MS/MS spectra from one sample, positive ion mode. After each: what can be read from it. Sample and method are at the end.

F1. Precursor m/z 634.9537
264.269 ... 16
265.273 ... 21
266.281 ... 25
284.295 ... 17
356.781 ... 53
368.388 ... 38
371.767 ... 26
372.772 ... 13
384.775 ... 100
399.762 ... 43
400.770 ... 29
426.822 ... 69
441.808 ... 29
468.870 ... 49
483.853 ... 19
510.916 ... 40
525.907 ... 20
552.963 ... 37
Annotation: Likely inorganic or metal-containing ion. Eluted at 2152 s.

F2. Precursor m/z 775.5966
86.096 ... 28 [C5H12N+]
146.982 ... 96
184.073 ... 100 [C5H15NO4P+]
185.077 ... 16
314.306 ... 45 [C19H40NO2+]
315.309 ... 90
375.339 ... 6
384.778 ... 14
426.821 ... 7
468.869 ... 8
510.920 ... 12
514.835 ... 8
542.906 ... 11
570.549 ... 31
592.530 ... 75 [C37H70NO4+]
651.528 ... 6
716.523 ... 35
775.597 ... 29 [C42H84N2O8P+ precursor]
Annotation: Tentatively the lipid PC 34:2 (C42H80NO8P, [M+NH4]+). Eluted at 2149 s.

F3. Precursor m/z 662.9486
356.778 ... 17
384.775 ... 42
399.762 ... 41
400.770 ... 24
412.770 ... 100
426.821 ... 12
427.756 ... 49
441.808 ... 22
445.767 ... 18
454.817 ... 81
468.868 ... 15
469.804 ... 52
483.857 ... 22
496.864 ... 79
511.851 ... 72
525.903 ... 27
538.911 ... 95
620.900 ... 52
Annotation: Likely inorganic or metal-containing ion. Eluted at 2155 s.

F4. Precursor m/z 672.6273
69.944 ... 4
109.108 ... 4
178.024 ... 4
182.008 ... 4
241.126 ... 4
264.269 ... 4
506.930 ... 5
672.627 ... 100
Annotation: Tentative composition C42H83NNaO3+. Another ion of the same compound would help confirm this. Eluted at 2162 s.

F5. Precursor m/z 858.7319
86.096 ... 6 [C5H12N+]
136.893 ... 4
146.982 ... 5
184.073 ... 100 [C5H15NO4P+]
185.076 ... 16
186.077 ... 9
345.806 ... 4
772.594 ... 5
Annotation: Tentatively the lipid PC O-42:1 (C50H100NO7P, [M+H]+). A better scan would help confirm this. Eluted at 2152 s.

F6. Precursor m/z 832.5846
86.096 ... 17 [C5H12N+]
125.000 ... 4
146.981 ... 23 [C2H5NaO4P+]
184.073 ... 100
341.307 ... 4
355.070 ... 4
385.027 ... 3
627.530 ... 6 [C39H72NaO4+]
649.516 ... 60
773.506 ... 11 [C43H75NaO8P+ (loss of C3H9N)]
788.333 ... 3
832.578 ... 5 [C46H84NNaO8P+ precursor]
Annotation: Tentative composition C46H84NNaO8P+. Class: Glycerophospholipids. Eluted at 2159 s.

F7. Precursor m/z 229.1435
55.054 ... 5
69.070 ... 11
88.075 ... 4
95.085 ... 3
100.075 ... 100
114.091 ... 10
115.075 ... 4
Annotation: Tentative composition C12H21O4+. Another ion of the same compound would help confirm this. Some main peaks are unassigned, so the spectrum may be mixed. Eluted at 2168 s.

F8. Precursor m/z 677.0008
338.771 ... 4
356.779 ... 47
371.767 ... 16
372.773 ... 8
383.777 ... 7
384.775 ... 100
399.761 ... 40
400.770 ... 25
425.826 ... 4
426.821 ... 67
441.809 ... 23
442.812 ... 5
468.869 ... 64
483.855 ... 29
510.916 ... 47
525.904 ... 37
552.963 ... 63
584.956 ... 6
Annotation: Likely inorganic or metal-containing ion. Eluted at 2152 s.

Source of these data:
Sample origin: Homo sapiens
Acquired on: Orbitrap Eclipse
Material: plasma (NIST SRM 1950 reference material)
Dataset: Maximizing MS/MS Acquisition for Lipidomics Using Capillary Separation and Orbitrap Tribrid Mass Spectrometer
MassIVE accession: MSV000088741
